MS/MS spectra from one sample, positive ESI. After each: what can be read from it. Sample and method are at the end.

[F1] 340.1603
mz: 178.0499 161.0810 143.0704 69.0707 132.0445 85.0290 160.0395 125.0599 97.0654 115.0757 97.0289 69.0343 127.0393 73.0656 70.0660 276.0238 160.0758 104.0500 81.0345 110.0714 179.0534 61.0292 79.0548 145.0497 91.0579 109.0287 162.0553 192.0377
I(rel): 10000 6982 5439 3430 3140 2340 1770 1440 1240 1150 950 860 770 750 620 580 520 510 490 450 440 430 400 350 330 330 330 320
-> Ion formula probably C13H26NO9+. Energy setting: 27.5.
Peak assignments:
- 61.0292 C2H5O2+
- 69.0343 C4H5O+
- 69.0707 C5H9+
- 73.0656 C4H9O+
- 79.0548 C6H7+
- 81.0345 C5H5O+
- 85.0290 C4H5O2+
- 97.0289 C5H5O2+
- 97.0654 C6H9O+
- 115.0757 C6H11O2+
- 125.0599 C7H9O2+
- 127.0393 C6H7O3+
- 143.0704 C7H11O3+
- 160.0395 C9H6NO2+
- 160.0758 C10H10NO+
- 161.0810 C7H13O4+
- 178.0499 C9H8NO3+

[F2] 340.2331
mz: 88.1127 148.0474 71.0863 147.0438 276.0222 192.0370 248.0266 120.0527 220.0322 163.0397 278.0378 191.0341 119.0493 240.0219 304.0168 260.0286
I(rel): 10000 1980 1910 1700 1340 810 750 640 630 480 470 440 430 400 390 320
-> Low-mass fragments fit 88.1127 C5H14N+. Candidate ion formulas, none certain: C15H34NO7+, score 0.14. Energy setting: 27.5.

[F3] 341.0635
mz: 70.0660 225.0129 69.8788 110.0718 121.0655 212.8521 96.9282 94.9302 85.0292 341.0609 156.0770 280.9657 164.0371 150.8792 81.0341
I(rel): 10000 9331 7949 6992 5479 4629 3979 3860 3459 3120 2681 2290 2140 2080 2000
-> Low-mass fragments fit 156.0770 C6H10N3O2+, 121.0655 C8H9O+, 110.0718 C5H8N3+. Possible markers: 110.0718 (histidine immonium). Energy setting: 27.5.

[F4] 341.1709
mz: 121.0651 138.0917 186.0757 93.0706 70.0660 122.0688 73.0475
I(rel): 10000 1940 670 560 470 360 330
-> Losses from the precursor: C8H13NO5 to 138.0917. Candidate ion formulas, none certain: C16H25N2O6+, score 0.69. The first would be C16H24N2O6 as [M+H]+. If C16H25N2O6+: main product ions: 186.0757 C8H12NO4+, 138.0917 C8H12NO+, 121.0651 C8H9O+, 93.0706 C7H9+, 70.0660 C4H8N+. Energy setting: 27.5.

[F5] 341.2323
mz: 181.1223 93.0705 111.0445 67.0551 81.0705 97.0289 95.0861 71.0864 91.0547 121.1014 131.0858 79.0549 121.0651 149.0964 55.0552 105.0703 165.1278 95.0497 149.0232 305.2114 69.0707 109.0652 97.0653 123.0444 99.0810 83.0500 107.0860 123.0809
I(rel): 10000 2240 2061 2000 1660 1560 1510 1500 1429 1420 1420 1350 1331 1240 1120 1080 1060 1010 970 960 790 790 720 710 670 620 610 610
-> Ion C19H33O5+, likely [M+H]+ of C19H32O5; structure open. Energy setting: 27.5.
Peak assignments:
- 55.0552 C4H7+
- 67.0551 C5H7+
- 69.0707 C5H9+
- 71.0864 C5H11+
- 79.0549 C6H7+
- 81.0705 C6H9+
- 83.0500 C5H7O+
- 91.0547 C7H7+
- 93.0705 C7H9+
- 95.0497 C6H7O+
- 95.0861 C7H11+
- 97.0289 C5H5O2+
- 97.0653 C6H9O+
- 99.0810 C6H11O+
- 105.0703 C8H9+
- 107.0860 C8H11+
- 109.0652 C7H9O+
- 111.0445 C6H7O2+
- 121.0651 C8H9O+
- 121.1014 C9H13+
- 123.0444 C7H7O2+
- 123.0809 C8H11O+
- 131.0858 C10H11+
- 149.0232 C8H5O3+
- 149.0964 C10H13O+
- 165.1278 C11H17O+
- 181.1223 C11H17O2+
- 305.2114 C19H29O3+ (loss of 2 H2O)

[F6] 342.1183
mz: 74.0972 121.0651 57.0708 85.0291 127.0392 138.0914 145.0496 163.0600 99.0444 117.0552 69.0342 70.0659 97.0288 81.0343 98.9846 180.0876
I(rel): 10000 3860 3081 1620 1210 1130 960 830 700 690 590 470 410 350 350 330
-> Ion formula probably C15H20NO8+. Energy setting: 27.5.
Peak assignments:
- 57.0708 C4H9+
- 69.0342 C4H5O+
- 70.0659 C4H8N+
- 74.0972 C4H12N+
- 85.0291 C4H5O2+
- 97.0288 C5H5O2+
- 99.0444 C5H7O2+
- 117.0552 C5H9O3+
- 121.0651 C8H9O+
- 127.0392 C6H7O3+
- 138.0914 C8H12NO+
- 145.0496 C6H9O4+
- 163.0600 C6H11O5+
Structure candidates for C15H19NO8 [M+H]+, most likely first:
- CC1(C)OC2C(CO)OC(Oc3ccc([N+](=O)[O-])cc3)C(O)C2O1, p=10%
- not listed, p=90%

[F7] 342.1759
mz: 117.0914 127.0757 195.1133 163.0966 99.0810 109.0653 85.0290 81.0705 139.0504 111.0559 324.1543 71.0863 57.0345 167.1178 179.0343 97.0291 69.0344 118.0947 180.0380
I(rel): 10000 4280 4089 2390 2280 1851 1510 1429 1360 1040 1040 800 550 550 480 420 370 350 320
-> Low-mass fragments fit 167.1178 C9H15N2O+, 163.0966 C7H15O4+, 139.0504 C6H7N2O2+, 127.0757 C7H11O2+, 117.0914 C6H13O2+, 111.0559 C5H7N2O+, 109.0653 C7H9O+, 99.0810 C6H11O+, 85.0290 C4H5O2+. Energy setting: 27.5.

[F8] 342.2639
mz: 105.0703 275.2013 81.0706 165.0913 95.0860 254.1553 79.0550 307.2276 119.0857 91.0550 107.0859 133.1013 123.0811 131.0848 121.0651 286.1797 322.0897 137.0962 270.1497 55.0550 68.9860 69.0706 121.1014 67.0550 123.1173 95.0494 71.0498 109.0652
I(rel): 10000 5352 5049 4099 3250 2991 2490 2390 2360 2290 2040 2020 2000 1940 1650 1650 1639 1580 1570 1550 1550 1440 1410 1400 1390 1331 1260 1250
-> Ion formula probably C19H36NO4+. Energy setting: 27.5.
Peak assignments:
- 55.0550 C4H7+
- 67.0550 C5H7+
- 69.0706 C5H9+
- 71.0498 C4H7O+
- 79.0550 C6H7+
- 81.0706 C6H9+
- 91.0550 C7H7+
- 95.0494 C6H7O+
- 95.0860 C7H11+
- 105.0703 C8H9+
- 107.0859 C8H11+
- 109.0652 C7H9O+
- 119.0857 C9H11+
- 121.0651 C8H9O+
- 121.1014 C9H13+
- 123.0811 C8H11O+
- 123.1173 C9H15+
- 131.0848 C10H11+
- 133.1013 C10H13+
- 137.0962 C9H13O+
- 165.0913 C10H13O2+
- 275.2013 C18H27O2+ (loss of CH9NO2)
- 307.2276 C19H31O3+ (loss of H2O + NH3)

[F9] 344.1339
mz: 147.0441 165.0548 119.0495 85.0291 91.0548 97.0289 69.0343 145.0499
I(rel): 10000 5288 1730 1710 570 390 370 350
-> [M+NH4]+ of C15H18O8; a weak lead is Coumaroyl Hexoside, O=C(C=Cc1ccc(O)cc1)OC1OC(CO)C(O)C(O)C1O or something close to it. Class: Cinnamic acids and derivatives. Energy setting: 27.5.
Peak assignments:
- 85.0291 C4H5O2+
- 91.0548 C7H7+
- 119.0495 C8H7O+
- 147.0441 C9H7O2+
- 165.0548 C9H9O3+
Structure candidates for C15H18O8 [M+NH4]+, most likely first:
- Coumaroyl Hexoside, O=C(C=Cc1ccc(O)cc1)OC1OC(CO)C(O)C(O)C1O, p=55%
- O=C(C=Cc1ccccc1O)OC1OC(CO)C(O)C(O)C1O, p=5%
- O=C(C=Cc1ccc(O)cc1)OCC1OC(O)C(O)C(O)C1O, p=4%
- O=C(O)C=Cc1ccc(OC2OC(CO)C(O)C(O)C2O)cc1, p=4%
- not listed, p=32%

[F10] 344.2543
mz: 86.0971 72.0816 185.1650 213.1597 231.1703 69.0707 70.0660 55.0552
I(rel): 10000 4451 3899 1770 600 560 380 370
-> [M+H]+ of C17H33N3O4; a weak lead is Val-Leu-Ile, CCC(C)C(NC(=O)C(CC(C)C)NC(=O)C(N)C(C)C)C(=O)O or something close to it. Class: Polypeptides. Energy setting: 27.5.
Peak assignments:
- 69.0707 C5H9+
- 72.0816 C4H10N+
- 86.0971 C5H12N+
- 185.1650 C10H21N2O+
- 213.1597 C11H21N2O2+
- 231.1703 C11H23N2O3+
Structure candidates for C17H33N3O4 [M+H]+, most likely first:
- Val-Ile-Ile, CCC(C)C(NC(=O)C(NC(=O)C(N)C(C)C)C(C)CC)C(=O)O, p=6%
- Val-Ile-Leu, CCC(C)C(NC(=O)C(N)C(C)C)C(=O)NC(CC(C)C)C(=O)O, p=4%
- Val-Leu-Ile, CCC(C)C(NC(=O)C(CC(C)C)NC(=O)C(N)C(C)C)C(=O)O, p=3%
- not listed, p=87%

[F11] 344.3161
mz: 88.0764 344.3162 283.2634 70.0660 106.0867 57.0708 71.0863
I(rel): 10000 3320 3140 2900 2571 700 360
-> [M+H]+ of C20H41NO3; a weak lead is N,N-bis(2-hydroxyethyl)hexadecanamide, CCCCCCCCCCCCCCCC(=O)N(CCO)CCO or something close to it. Class: Fatty Acyls. Energy setting: 27.5.
Peak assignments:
- 57.0708 C4H9+
- 70.0660 C4H8N+
- 88.0764 C4H10NO+
- 106.0867 C4H12NO2+
- 283.2634 C18H35O2+ (loss of C2H7NO)
- 344.3162 precursor
Structure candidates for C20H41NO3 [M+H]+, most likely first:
- N,N-bis(2-hydroxyethyl)hexadecanamide, CCCCCCCCCCCCCCCC(=O)N(CCO)CCO, p=66%
- 2-(2-hydroxyethylamino)ethyl hexadecanoate, CCCCCCCCCCCCCCCC(=O)OCCNCCO (in silico), p=4%
- not listed, p=30%

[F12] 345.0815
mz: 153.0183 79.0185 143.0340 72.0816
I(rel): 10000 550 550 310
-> Likely Theogallin, O=C(OC1CC(O)(C(=O)O)CC(O)C1O)c1cc(O)c(O)c(O)c1 (C14H16O10, [M+H]+). Class: Organooxygen compounds. Energy setting: 27.5.
Peak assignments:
- 79.0185 C5H3O+
- 143.0340 C6H7O4+
- 153.0183 C7H5O4+ (piece *C(=O)c1cc(O)c(O)c(O)c1)
Structure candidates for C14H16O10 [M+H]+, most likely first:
- Theogallin, O=C(OC1CC(O)(C(=O)O)CC(O)C1O)c1cc(O)c(O)c(O)c1, p=70%
- 4-O-Galloylquinic acid, O=C(OC1C(O)CC(O)(C(=O)O)CC1O)c1cc(O)c(O)c(O)c1, p=11%
- O=C(OC1(C(=O)O)CC(O)C(O)C(O)C1)c1cc(O)c(O)c(O)c1, p=10%
- O=C(O)C1(O)CC(O)C(O)C(O)(C(=O)c2cc(O)c(O)c(O)c2)C1, p=4%
- not listed, p=5%

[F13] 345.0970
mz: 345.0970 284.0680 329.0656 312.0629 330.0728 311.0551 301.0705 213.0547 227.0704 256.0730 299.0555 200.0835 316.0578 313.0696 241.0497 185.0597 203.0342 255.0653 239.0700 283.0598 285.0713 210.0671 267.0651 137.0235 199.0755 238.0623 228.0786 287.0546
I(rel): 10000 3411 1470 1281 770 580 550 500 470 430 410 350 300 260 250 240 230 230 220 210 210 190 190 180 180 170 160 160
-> [M+H]+ of C18H16O7; a weak lead is 2-(3,4-dihydroxyphenyl)-3,5,7-trimethoxychromen-4-one, COc1cc(OC)c2c(=O)c(OC)c(-c3ccc(O)c(O)c3)oc2c1 or something close to it. Class: Flavonoids. Energy setting: 27.5.
Peak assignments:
- 137.0235 C7H5O3+
- 185.0597 C12H9O2+
- 199.0755 C13H11O2+
- 200.0835 C13H12O2+•
- 203.0342 C11H7O4+
- 213.0547 C13H9O3+
- 227.0704 C14H11O3+
- 239.0700 C15H11O3+
- 241.0497 C14H9O4+
- 255.0653 C15H11O4+ (loss of C3H6O3)
- 256.0730 C15H12O4+•
- 267.0651 C16H11O4+ (loss of C2H6O3)
- 283.0598 C16H11O5+ (loss of C2H6O2)
- 284.0680 C16H12O5+•
- 287.0546 C15H11O6+ (loss of C3H6O)
- 299.0555 C16H11O6+ (loss of C2H6O)
- 301.0705 C16H13O6+ (loss of C2H4O)
- 311.0551 C17H11O6+ (loss of CH6O)
- 312.0629 C17H12O6+•
- 329.0656 C17H13O7+ (loss of CH4)
- 345.0970 precursor

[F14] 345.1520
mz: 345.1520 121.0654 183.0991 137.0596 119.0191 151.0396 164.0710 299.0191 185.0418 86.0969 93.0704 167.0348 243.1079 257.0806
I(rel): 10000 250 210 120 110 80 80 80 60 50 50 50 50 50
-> Losses from the precursor: C6H10O5 to 183.0991. Low-mass fragments fit 121.0654 C8H9O+, 93.0704 C7H9+, 86.0969 C5H12N+. Possible markers: 86.0969 (leucine or isoleucine immonium). Energy setting: 27.5.

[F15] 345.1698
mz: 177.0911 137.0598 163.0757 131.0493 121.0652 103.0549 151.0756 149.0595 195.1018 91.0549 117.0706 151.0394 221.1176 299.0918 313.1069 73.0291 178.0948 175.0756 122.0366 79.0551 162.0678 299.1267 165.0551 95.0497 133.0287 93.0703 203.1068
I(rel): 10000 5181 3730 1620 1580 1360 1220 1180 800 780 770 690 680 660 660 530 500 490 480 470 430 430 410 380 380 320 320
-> Ion C20H25O5+, likely [M+H]+ of C20H24O5; structure open. Energy setting: 27.5.
Peak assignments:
- 73.0291 C3H5O2+
- 79.0551 C6H7+
- 91.0549 C7H7+
- 103.0549 C8H7+
- 117.0706 C9H9+
- 121.0652 C8H9O+
- 131.0493 C9H7O+
- 137.0598 C8H9O2+
- 149.0595 C9H9O2+
- 151.0394 C8H7O3+
- 151.0756 C9H11O2+
- 163.0757 C10H11O2+
- 165.0551 C9H9O3+
- 175.0756 C11H11O2+
- 177.0911 C11H13O2+
- 195.1018 C11H15O3+
- 221.1176 C13H17O3+

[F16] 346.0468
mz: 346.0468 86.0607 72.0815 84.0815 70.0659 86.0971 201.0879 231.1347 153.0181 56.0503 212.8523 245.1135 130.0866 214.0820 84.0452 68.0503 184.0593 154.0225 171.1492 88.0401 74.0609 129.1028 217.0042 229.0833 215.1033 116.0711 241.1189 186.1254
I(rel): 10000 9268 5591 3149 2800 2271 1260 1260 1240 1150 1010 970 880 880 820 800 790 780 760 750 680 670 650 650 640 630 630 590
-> Low-mass fragments fit 130.0866 C6H12NO2+, 129.1028 C6H13N2O+, 116.0711 C5H10NO2+. Energy setting: 27.5.

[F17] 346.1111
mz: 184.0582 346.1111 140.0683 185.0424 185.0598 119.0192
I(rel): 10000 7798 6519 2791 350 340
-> [M+Na]+ of C12H21NO9; probably CC(C)C(NC(=O)OC1OC(CO)C(O)C(O)C1O)C(=O)O or a near isomer. Class: Carboxylic acids and derivatives. Energy setting: 27.5.
Peak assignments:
- 140.0683 C5H11NNaO2+
- 184.0582 C6H11NNaO4+
- 185.0424 C6H10NaO5+
- 346.1111 precursor
Structure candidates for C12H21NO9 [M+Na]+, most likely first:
- CC(C)C(NC(=O)OC1OC(CO)C(O)C(O)C1O)C(=O)O, p=80%
- not listed, p=20%

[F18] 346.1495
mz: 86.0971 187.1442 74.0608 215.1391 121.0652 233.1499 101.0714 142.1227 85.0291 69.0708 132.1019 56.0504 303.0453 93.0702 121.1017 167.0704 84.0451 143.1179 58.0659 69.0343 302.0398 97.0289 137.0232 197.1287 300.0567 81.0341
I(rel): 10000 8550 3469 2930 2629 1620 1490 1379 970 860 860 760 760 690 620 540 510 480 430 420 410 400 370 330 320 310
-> Low-mass fragments fit 142.1227 C8H16NO+, 132.1019 C6H14NO2+, 121.1017 C9H13+, 121.0652 C8H9O+, 101.0714 C4H9N2O+, 93.0702 C7H9+. Energy setting: 27.5.

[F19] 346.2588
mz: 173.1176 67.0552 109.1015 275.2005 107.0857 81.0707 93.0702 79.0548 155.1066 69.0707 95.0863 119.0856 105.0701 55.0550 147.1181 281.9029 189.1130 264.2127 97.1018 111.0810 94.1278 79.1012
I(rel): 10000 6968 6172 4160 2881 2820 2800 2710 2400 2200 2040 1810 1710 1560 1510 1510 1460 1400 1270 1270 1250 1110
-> Ion C18H36NO5+, likely [M+NH4]+ of C18H32O5; structure open. Class: Fatty Acyls. Energy setting: 27.5.
Peak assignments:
- 55.0550 C4H7+
- 67.0552 C5H7+
- 69.0707 C5H9+
- 79.0548 C6H7+
- 81.0707 C6H9+
- 93.0702 C7H9+
- 95.0863 C7H11+
- 97.1018 C7H13+
- 105.0701 C8H9+
- 107.0857 C8H11+
- 109.1015 C8H13+
- 111.0810 C7H11O+
- 119.0856 C9H11+
- 155.1066 C9H15O2+
- 173.1176 C9H17O3+
- 189.1130 C9H17O4+
- 275.2005 C18H27O2+ (loss of H9NO3)

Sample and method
Species named by the depositors: Persicaria chinensis
Acquired on: Q Exactive
Project: Reference metabolome of Persicaria chinensis, several tissues, redundant spectra removed
